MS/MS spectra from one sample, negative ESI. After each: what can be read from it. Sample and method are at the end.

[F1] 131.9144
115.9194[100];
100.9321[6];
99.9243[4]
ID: Likely inorganic or metal-containing ion. This scan alone may not settle the call. (p = 0.78). Retention 114 s. CE 21.5.

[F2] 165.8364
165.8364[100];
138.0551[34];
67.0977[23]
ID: Likely inorganic or metal-containing ion. This scan alone may not settle the call. (p = 0.78). Retention 114 s. CE 21.5.

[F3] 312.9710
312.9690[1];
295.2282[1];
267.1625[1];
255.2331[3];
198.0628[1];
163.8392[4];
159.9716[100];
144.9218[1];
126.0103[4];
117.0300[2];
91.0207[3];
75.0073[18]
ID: Tentatively Triclocarban, O=C(Nc1ccc(Cl)cc1)Nc1ccc(Cl)c(Cl)c1 (C13H9Cl3N2O, [M-H]-). This ion alone may not settle the call. (p = 0.60) The spectrum may be mixed. Retention 114 s. CE 21.5.

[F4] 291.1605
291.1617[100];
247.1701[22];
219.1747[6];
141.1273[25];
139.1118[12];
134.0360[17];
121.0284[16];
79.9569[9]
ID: Tentative composition C17H23O4-. This scan alone may not settle the call. The spectrum may be mixed. Retention 115 s. CE 21.5.

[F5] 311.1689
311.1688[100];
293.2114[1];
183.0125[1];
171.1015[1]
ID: Tentative composition C17H27O3S-. This scan alone may not settle the call. Retention 116 s. CE 21.5.

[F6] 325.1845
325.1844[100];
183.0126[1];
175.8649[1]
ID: Likely formula C18H30O3S ([M-H]-, ion C18H29O3S-). Retention 117 s. CE 21.5.

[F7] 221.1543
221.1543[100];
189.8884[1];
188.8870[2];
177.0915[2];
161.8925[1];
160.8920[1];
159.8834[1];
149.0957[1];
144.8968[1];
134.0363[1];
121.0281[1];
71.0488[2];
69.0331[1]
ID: Likely inorganic or metal-containing ion. This scan alone may not settle the call. (p = 0.78). Retention 117 s. CE 21.5.

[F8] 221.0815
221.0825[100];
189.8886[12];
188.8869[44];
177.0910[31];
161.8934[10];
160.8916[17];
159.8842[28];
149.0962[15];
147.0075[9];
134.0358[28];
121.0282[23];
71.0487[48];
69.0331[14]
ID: Tentatively Monobutyl phthalate, CCCCOC(=O)c1ccccc1C(=O)O (C12H14O4, [M-H]-). The spectrum may be mixed. Retention 117 s. CE 21.5.

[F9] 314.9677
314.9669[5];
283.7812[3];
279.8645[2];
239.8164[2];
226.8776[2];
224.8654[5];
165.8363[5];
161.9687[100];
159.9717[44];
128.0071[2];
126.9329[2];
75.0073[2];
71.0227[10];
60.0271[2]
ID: Likely inorganic or metal-containing ion. (p = 0.80) The spectrum may be mixed. Retention 118 s. CE 21.5.

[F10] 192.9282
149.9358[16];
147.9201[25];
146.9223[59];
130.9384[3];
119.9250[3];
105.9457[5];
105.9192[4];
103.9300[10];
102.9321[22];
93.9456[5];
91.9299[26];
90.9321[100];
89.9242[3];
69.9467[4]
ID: Likely inorganic or metal-containing ion. (p = 0.80). Retention 118 s. CE 21.5.

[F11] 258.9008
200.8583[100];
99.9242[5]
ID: Likely inorganic or metal-containing ion. This scan alone may not settle the call. (p = 0.78). Retention 118 s. CE 21.5.

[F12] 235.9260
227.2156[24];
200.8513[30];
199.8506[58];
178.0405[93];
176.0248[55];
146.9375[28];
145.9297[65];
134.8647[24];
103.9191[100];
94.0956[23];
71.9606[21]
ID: Likely inorganic or metal-containing ion. (p = 0.80). Retention 118 s. CE 21.5.

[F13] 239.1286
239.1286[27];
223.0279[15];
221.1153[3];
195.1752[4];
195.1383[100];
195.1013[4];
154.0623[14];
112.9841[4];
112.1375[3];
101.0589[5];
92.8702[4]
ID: Tentative composition C13H19O4-. This scan alone may not settle the call. (p = 0.69). Retention 119 s. CE 21.5.

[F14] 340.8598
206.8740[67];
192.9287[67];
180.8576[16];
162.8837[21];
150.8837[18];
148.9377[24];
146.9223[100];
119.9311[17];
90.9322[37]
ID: Likely inorganic or metal-containing ion. (p = 0.80). Retention 119 s. CE 21.5.

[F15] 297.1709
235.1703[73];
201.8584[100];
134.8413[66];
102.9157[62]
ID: Tentative composition C16H25O5-. This scan alone may not settle the call. Retention 119 s. CE 21.5.

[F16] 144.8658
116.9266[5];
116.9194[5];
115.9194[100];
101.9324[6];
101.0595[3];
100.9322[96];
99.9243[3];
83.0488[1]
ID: Likely inorganic or metal-containing ion. (p = 0.80) The spectrum may be mixed. Retention 119 s. CE 21.5.

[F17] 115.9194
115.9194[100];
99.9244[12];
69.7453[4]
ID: Likely inorganic or metal-containing ion. This scan alone may not settle the call. (p = 0.78). Retention 121 s. CE 21.5.

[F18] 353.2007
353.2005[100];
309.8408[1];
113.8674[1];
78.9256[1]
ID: Tentative composition C16H33O6S-. This ion alone may not settle the call. Retention 122 s. CE 21.5.

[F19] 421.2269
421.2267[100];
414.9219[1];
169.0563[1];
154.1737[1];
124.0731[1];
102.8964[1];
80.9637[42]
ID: Tentatively Docusate, CCCCC(CC)COC(=O)CC(C(=O)OCC(CC)CCCC)S(=O)(=O)O (C20H38O7S, [M-H]-). Retention 122 s. CE 21.5.

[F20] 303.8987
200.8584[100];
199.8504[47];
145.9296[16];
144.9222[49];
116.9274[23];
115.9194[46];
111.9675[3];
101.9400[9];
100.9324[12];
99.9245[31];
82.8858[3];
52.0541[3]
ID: Likely inorganic or metal-containing ion. (p = 0.80). Retention 123 s. CE 21.5.

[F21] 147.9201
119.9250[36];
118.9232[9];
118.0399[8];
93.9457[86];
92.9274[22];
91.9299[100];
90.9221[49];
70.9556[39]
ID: Likely inorganic or metal-containing ion. (p = 0.80). Retention 123 s. CE 21.5.

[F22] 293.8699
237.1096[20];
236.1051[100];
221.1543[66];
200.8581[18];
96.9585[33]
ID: Likely inorganic or metal-containing ion. This scan alone may not settle the call. (p = 0.78) The spectrum may be mixed. Retention 124 s. CE 21.5.

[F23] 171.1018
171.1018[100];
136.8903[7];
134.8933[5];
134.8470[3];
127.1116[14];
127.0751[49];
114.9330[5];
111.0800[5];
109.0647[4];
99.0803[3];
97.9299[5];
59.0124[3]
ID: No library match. No confident formula. The spectrum may be mixed. Retention 124 s. CE 21.5.

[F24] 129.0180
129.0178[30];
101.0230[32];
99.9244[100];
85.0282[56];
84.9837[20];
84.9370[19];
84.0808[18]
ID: Likely inorganic or metal-containing ion. (p = 0.80) The spectrum may be mixed. Retention 124 s. CE 21.5.

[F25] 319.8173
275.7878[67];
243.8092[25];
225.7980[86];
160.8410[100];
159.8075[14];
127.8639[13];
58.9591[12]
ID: Likely inorganic or metal-containing ion. (p = 0.80). Retention 124 s. CE 21.5.

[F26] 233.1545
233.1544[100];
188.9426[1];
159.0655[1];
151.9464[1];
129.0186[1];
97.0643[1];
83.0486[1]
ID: Tentative composition C15H21O2-. May be an in-source fragment. Retention 125 s. CE 21.5.

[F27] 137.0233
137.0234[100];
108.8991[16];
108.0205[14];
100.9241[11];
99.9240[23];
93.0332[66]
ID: Likely inorganic or metal-containing ion. This scan alone may not settle the call. (p = 0.78) The spectrum may be mixed. Retention 125 s. CE 21.5.

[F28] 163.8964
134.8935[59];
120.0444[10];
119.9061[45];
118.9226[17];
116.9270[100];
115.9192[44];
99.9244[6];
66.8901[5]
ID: Likely inorganic or metal-containing ion. (p = 0.80). Retention 126 s. CE 21.5.

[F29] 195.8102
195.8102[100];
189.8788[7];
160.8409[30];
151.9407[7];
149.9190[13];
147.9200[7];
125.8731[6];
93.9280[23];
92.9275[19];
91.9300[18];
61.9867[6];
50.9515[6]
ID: Likely inorganic or metal-containing ion. (p = 0.80). Retention 127 s. CE 21.5.

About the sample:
Species: Solanum lycopersicum
Acquired on: Thermo Q Exactive Plus Orbitrap
Study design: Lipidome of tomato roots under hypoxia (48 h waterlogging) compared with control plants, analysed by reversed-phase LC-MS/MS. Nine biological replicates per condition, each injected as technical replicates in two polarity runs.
Sample metadata: material: roots; method: C30 reversed phase, negative mode; extract: isopropanol/chloroform/methanol lipid extraction; strain: Moneymaker; treatment: control (no waterlogging)
Title: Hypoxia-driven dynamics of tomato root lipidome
